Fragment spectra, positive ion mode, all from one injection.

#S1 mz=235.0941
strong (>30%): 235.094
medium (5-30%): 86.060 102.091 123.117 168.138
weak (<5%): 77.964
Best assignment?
Best ion formula, uncertain: C11H16NaO4+. Another ion of the same compound would help confirm this. It comes off at 144 s.

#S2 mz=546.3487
strong (>30%): 87.044 [C4H7O2+] 89.060 [C4H9O2+] 133.086 [C6H13O3+]
medium (5-30%): 131.070 [C6H11O3+] 175.096 [C8H15O4+] 177.112 [C8H17O4+] 250.738 320.215 332.020
What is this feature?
C24H52NO12+; most likely C24H48O12 as [M+NH4]+. No structure assigned. Class: Organooxygen compounds. It comes off at 210 s.
Candidates, with the chance of each: C=COCCOCCOCCOCCOCCOCCOCCOCCOCCOCCOCCO as [M+NH4]+ 0.32; C1COCCOCCOCCOCCOCCOCCOCCOCCOCCOCCOCCO1 as [M+NH4]+ 0.07; NCCOCCOCCOCCOCCOCCOCCOCCOCCOCCOCCOCCO as [M+H]+ 0.05; C=CCOCC(O)COCCOCCOCCOCCOCCOCCOCCOCCOCCO as [M+NH4]+ (in silico) 0.03; not listed 0.53

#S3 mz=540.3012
strong (>30%): 89.060 [C4H9O2+] 99.044 [C5H7O2+]
medium (5-30%): 73.029 [C3H5O2+] 99.081 [C6H11O+] 133.086 [C6H13O3+] 163.888 432.318 502.348
Annotation?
Best ion formula, uncertain: C24H46NO12+. It comes off at 255 s.

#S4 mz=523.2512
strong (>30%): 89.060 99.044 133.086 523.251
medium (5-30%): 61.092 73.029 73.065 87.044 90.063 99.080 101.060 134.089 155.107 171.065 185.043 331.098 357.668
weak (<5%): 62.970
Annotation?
Small ions: 171.065 C8H11O4+, 155.107 C9H15O2+, 133.086 C6H13O3+, 101.060 C5H9O2+, 99.080 C6H11O+, 99.044 C5H7O2+, 89.060 C4H9O2+, 87.044 C4H7O2+, 73.029 C3H5O2+. It comes off at 263 s.

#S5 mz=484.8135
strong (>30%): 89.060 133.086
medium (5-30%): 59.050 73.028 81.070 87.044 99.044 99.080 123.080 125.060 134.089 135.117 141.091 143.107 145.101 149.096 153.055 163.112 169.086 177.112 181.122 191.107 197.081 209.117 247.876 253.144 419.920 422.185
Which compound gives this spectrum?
Small ions: 169.086 C9H13O3+, 163.112 C11H15O+, 153.055 C8H9O3+, 149.096 C10H13O+, 145.101 C11H13+, 141.091 C8H13O2+, 135.117 C10H15+, 133.086 C6H13O3+, 125.060 C7H9O2+, 123.080 C8H11O+, 99.080 C6H11O+, 99.044 C5H7O2+, 89.060 C4H9O2+, 87.044 C4H7O2+, 81.070 C6H9+, 73.028 C3H5O2+. It comes off at 264 s.

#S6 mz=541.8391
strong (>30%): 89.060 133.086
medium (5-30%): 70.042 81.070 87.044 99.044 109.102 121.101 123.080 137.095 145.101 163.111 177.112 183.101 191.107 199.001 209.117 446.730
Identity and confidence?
Small ions: 163.111 C11H15O+, 145.101 C11H13+, 133.086 C6H13O3+, 123.080 C8H11O+, 121.101 C9H13+, 109.102 C8H13+, 99.044 C5H7O2+, 89.060 C4H9O2+, 87.044 C4H7O2+, 81.070 C6H9+. It comes off at 269 s.

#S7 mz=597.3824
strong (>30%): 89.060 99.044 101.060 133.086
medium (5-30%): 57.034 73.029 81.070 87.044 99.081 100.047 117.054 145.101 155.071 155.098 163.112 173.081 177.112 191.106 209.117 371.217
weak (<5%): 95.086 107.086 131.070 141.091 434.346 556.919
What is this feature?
Small ions: 173.081 C8H13O4+, 163.112 C11H15O+, 155.071 C8H11O3+, 145.101 C11H13+, 133.086 C6H13O3+, 117.054 C5H9O3+, 101.060 C5H9O2+, 99.081 C6H11O+, 99.044 C5H7O2+, 89.060 C4H9O2+, 87.044 C4H7O2+, 81.070 C6H9+, 73.029 C3H5O2+. It comes off at 272 s.

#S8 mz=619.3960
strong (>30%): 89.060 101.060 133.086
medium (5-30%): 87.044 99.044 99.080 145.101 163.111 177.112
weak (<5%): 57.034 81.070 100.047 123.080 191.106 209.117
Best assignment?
Small ions: 163.111 C11H15O+, 145.101 C11H13+, 133.086 C6H13O3+, 101.060 C5H9O2+, 99.080 C6H11O+, 99.044 C5H7O2+, 89.060 C4H9O2+, 87.044 C4H7O2+. Formula candidates: C32H60O9P+ (97% of fragment height); C34H55N2O8+ (97% of fragment height). It comes off at 272 s.

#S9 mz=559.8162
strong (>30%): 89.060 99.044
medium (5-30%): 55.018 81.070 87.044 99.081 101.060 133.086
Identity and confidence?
Small ions: 133.086 C6H13O3+, 101.060 C5H9O2+, 99.081 C6H11O+, 99.044 C5H7O2+, 89.060 C4H9O2+, 87.044 C4H7O2+, 81.070 C6H9+. It comes off at 304 s.

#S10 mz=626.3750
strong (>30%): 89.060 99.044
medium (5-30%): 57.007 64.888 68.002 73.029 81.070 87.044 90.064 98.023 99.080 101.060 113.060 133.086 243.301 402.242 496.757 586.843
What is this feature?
Formula candidates: C29H56NO13+ (69% of fragment height). Top candidate: [M+NH4]+ of C29H52O13. Assuming C29H56NO13+: peaks explained: 133.086 C6H13O3+, 113.060 C6H9O2+, 101.060 C5H9O2+, 99.080 C6H11O+, 99.044 C5H7O2+, 89.060 C4H9O2+, 87.044 C4H7O2+, 81.070 C6H9+, 73.029 C3H5O2+. It comes off at 306 s.

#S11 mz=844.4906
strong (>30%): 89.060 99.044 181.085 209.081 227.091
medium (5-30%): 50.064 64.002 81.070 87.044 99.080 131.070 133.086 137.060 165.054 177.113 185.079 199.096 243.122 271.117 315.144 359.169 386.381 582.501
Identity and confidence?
Small ions: 137.060 C8H9O2+, 133.086 C6H13O3+, 99.080 C6H11O+, 99.044 C5H7O2+, 89.060 C4H9O2+, 87.044 C4H7O2+, 81.070 C6H9+. It comes off at 312 s.

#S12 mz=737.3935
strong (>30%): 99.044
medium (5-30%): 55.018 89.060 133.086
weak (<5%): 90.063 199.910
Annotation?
Small ions: 133.086 C6H13O3+, 99.044 C5H7O2+, 89.060 C4H9O2+. Formula candidates: C35H61O16+ (61% of fragment height). It comes off at 346 s.

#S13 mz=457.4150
strong (>30%): 84.081 [C5H10N+] 129.102 [C6H13N2O+] 197.165 [C11H21N2O+] 389.353 [C25H45N2O+ (loss of C5H8)] 457.415 [precursor]
medium (5-30%): 69.070 [C5H9+] 100.076 [C5H10NO+] 119.085 [C9H11+] 138.127 [C9H16N+] 149.132 [C11H17+] 168.138 [C10H18NO+] 169.170 [C10H21N2+] 185.164 [C10H21N2O+]
weak (<5%): 70.065 [C4H8N+] 74.019 86.096 [C5H12N+] 86.115 105.864 123.117 [C9H15+] 126.072 135.116 [C10H15+] 284.770
Which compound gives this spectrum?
C30H53N2O+; most likely C30H52N2O as [M+H]+. No structure assigned. Class: Prenol lipids. It comes off at 373 s.

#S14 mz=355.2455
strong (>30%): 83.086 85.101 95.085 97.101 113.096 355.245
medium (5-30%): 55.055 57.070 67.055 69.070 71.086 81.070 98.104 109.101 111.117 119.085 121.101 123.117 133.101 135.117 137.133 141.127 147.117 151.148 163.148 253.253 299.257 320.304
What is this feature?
Small ions: 163.148 C12H19+, 147.117 C11H15+, 137.133 C10H17+, 135.117 C10H15+, 133.101 C10H13+, 123.117 C9H15+, 121.101 C9H13+, 119.085 C9H11+, 113.096 C7H13O+, 111.117 C8H15+, 109.101 C8H13+, 97.101 C7H13+, 95.085 C7H11+, 85.101 C6H13+, 83.086 C6H11+, 81.070 C6H9+, 71.086 C5H11+, 69.070 C5H9+, 67.055 C5H7+, 57.070 C4H9+. Formula candidates: C18H36NaO5+ (93% of fragment height). It comes off at 399 s.

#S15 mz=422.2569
strong (>30%): 100.039 [C4H6NO2+] 324.290 [C20H38NO2+ (loss of H2O4S)]
medium (5-30%): 57.070 [C4H9+] 71.086 [C5H11+] 85.101 [C6H13+] 242.284 [C16H36N+] 342.300 [C20H40NO3+ (loss of SO3)] 422.257 [precursor]
weak (<5%): 72.045 [C3H6NO+]
Annotation?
Best ion formula, uncertain: C20H40NO6S+. It comes off at 409 s.
Candidates for C20H39NO6S [M+H]+, with the chance of each: 3-(heptadecylamino)-3-oxo-2-sulfopropanoic acid, CCCCCCCCCCCCCCCCCNC(=O)C(C(=O)O)S(=O)(=O)O 0.29; 4-[bis(2-ethylhexyl)amino]-4-oxo-2-sulfobutanoic acid, CCCCC(CC)CN(CC(CC)CCCC)C(=O)CC(C(=O)O)S(=O)(=O)O 0.04; not listed 0.67

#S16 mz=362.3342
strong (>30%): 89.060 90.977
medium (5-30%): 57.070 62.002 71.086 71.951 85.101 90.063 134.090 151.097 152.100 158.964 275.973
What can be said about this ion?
[M+H]+ of C21H44O4; a weak lead is 2-[2-(2-pentadecoxyethoxy)ethoxy]ethanol, CCCCCCCCCCCCCCCOCCOCCOCCO or something close to it. Class: Organooxygen compounds. What was isolated is the M+1 isotope of that ion. It comes off at 503 s.

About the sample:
Source given for the study: environmental samples
Acquired on: Q Exactive
This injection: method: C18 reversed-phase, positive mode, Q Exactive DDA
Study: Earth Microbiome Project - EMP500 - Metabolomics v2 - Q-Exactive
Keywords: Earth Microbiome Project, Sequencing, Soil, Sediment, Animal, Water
